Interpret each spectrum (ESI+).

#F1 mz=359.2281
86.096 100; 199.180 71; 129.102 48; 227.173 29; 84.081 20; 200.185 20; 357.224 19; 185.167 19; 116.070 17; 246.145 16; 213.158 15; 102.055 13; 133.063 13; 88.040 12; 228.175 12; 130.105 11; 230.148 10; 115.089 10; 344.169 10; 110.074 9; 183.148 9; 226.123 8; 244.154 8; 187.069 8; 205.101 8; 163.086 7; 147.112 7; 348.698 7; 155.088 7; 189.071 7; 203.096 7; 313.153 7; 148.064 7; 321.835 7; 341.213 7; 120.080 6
Likely formula C16H30N4O5 ([M+H]+, ion C16H31N4O5+). A better scan would help confirm this. Estimated probability 0.93. RT = 88 s.
Assigned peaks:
- 246.145 C10H20N3O4+
- 226.123 C15H16NO+
- 199.180 C11H23N2O+
- 163.086 C9H11N2O+
- 133.063 C7H7N3+•
- 129.102 C6H13N2O+
- 116.070 C5H10NO2+
- 102.055 C4H8NO2+
- 88.040 C3H6NO2+
- 86.096 C5H12N+
- 84.081 C5H10N+
Candidates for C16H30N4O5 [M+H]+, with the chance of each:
- Ile-Leu-Asn, CCC(C)C(N)C(=O)NC(CC(C)C)C(=O)NC(CC(N)=O)C(=O)O (0.05)
- Leu-Ile-Asn, CCC(C)C(NC(=O)C(N)CC(C)C)C(=O)NC(CC(N)=O)C(=O)O (0.04)
- Leu-Leu-Asn, CC(C)CC(N)C(=O)NC(CC(C)C)C(=O)NC(CC(N)=O)C(=O)O (0.04)
- Ile-Ile-Asn, CCC(C)C(N)C(=O)NC(C(=O)NC(CC(N)=O)C(=O)O)C(C)CC (0.03)
- other (0.84)

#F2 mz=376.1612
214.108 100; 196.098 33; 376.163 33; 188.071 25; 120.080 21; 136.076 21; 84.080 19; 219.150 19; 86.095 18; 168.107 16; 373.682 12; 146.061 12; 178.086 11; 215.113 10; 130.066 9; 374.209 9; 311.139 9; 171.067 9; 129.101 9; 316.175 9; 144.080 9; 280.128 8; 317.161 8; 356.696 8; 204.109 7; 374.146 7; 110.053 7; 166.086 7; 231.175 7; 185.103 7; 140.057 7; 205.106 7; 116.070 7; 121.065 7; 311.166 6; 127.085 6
Ion formula probably C16H26NO9+. Estimated probability 0.58. RT = 88 s.
Assigned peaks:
- 376.163 C16H26NO9+ (precursor)
- 317.161 C15H25O7+
- 214.108 C10H16NO4+
- 196.098 C10H14NO3+
- 188.071 C11H10NO2+
- 178.086 C10H12NO2+
- 166.086 C9H12NO2+
- 146.061 C9H8NO+
- 136.076 C8H10NO+
- 130.066 C9H8N+
- 121.065 C8H9O+
- 120.080 C8H10N+
- 84.080 C5H10N+

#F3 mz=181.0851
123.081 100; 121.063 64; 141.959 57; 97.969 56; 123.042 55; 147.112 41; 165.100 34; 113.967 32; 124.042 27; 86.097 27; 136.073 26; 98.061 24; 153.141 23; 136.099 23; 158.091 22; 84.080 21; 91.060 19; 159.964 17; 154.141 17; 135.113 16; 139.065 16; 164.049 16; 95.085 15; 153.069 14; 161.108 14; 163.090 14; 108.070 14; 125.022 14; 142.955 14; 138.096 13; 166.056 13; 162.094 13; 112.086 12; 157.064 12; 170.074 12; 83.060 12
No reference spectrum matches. Formula: undetermined. Neutral losses: C4H8 to 125.022, C3H2O3 to 95.085. Small ions: 95.085 C7H11+. RT = 88 s

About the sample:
Species: Eggerthella lenta
Mass spectrometer: maXis
Preparation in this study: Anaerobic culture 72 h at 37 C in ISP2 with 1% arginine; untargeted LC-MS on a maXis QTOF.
Setting: anaerobic, 37 C
Method: maXis
Medium: ISP2 with 1% arginine
Time: 72 h
Strain: AB12n2
Dataset: UCSF E lenta cultures of 30 isolates
